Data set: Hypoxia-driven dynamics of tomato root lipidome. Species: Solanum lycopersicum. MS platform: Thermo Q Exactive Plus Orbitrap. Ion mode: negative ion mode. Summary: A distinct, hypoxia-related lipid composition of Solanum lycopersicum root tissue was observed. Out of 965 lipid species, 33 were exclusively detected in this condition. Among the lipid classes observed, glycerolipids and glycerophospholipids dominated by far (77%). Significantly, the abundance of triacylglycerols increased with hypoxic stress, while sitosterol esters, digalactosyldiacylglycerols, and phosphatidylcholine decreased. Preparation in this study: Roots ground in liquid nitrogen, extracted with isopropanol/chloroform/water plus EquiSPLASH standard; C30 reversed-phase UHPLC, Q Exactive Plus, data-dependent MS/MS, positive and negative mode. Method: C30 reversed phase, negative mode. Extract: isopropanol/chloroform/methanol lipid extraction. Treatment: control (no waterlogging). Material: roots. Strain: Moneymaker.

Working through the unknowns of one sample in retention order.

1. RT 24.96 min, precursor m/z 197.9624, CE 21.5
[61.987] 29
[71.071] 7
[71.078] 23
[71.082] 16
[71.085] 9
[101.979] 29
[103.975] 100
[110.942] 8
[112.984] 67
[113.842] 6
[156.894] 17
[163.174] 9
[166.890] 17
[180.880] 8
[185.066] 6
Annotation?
Likely inorganic or metal-containing ion. Confidence 0.80.

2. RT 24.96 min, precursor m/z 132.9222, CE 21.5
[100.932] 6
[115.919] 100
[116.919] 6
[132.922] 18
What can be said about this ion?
Likely inorganic or metal-containing ion. This scan alone may not settle the call. Confidence 0.76.

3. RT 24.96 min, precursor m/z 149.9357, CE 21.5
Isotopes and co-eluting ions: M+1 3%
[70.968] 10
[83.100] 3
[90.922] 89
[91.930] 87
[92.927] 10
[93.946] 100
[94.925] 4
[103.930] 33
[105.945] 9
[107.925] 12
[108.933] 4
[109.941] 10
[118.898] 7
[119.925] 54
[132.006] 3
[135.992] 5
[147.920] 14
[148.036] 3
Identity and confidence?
Likely inorganic or metal-containing ion. Confidence 0.80.

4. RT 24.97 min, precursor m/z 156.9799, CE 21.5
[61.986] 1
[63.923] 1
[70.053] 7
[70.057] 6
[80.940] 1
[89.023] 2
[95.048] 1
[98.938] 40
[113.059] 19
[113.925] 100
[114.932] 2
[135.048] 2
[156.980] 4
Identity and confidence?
Likely inorganic or metal-containing ion. Confidence 0.80. The spectrum may be mixed.

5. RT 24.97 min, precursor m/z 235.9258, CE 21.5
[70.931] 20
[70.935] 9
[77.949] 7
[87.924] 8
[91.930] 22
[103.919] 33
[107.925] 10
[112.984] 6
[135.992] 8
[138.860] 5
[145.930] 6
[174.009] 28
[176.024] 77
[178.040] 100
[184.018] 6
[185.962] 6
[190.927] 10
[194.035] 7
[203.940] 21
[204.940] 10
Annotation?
Likely inorganic or metal-containing ion. Confidence 0.80. The spectrum may be mixed.

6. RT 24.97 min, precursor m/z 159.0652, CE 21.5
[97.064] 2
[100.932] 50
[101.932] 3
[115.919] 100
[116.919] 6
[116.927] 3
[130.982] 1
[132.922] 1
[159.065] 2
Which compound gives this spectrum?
Likely inorganic or metal-containing ion. Confidence 0.80. The spectrum may be mixed.

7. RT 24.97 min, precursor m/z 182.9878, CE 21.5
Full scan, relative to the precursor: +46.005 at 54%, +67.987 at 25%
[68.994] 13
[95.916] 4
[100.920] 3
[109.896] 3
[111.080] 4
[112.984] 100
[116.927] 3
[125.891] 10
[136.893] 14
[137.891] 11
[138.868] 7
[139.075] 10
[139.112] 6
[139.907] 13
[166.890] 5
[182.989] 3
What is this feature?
Likely inorganic or metal-containing ion. Confidence 0.80.

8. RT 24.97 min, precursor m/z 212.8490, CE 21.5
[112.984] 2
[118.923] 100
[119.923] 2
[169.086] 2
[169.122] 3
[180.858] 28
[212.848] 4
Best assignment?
Likely inorganic or metal-containing ion. Confidence 0.80. The spectrum may be mixed.

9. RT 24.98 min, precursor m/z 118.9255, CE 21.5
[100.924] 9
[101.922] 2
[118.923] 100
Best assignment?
Likely inorganic or metal-containing ion. This scan alone may not settle the call. Confidence 0.78. The spectrum may be mixed.

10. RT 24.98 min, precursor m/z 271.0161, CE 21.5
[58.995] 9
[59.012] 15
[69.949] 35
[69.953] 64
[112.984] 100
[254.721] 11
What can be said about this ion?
Likely inorganic or metal-containing ion. Confidence 0.80. The spectrum may be mixed.

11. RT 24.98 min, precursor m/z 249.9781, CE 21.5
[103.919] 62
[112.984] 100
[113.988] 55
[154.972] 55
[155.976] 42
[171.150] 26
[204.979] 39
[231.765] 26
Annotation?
Likely inorganic or metal-containing ion. Confidence 0.80. The spectrum may be mixed.

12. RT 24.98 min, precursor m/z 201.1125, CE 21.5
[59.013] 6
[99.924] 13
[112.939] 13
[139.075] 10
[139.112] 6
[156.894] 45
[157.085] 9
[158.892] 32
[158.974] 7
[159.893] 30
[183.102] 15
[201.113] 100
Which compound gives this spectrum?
C10H17O4-; most likely C10H18O4 as [M-H]-. No structure assigned. The spectrum may be mixed.

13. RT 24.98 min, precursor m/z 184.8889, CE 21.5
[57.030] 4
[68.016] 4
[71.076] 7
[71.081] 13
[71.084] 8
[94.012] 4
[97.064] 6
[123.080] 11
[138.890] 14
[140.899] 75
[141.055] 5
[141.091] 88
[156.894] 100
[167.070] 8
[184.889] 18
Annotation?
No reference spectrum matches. Formula: undetermined. Neutral losses: CO to 156.894, CO2 to 140.899. The spectrum may be mixed.

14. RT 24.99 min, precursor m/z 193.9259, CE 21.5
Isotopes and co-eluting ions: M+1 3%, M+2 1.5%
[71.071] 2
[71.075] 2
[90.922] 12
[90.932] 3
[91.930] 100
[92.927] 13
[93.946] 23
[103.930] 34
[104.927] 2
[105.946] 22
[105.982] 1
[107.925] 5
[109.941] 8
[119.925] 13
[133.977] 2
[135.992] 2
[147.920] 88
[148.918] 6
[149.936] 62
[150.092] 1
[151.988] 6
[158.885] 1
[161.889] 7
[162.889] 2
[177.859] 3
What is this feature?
Likely inorganic or metal-containing ion. Confidence 0.80.

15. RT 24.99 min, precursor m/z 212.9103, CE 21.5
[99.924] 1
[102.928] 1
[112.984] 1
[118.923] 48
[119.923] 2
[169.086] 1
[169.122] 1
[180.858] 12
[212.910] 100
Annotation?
Likely inorganic or metal-containing ion. Confidence 0.80.

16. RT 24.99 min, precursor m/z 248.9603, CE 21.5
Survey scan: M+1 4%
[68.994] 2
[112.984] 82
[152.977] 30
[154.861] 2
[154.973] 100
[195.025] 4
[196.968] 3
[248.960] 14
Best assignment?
Likely inorganic or metal-containing ion. Confidence 0.80.
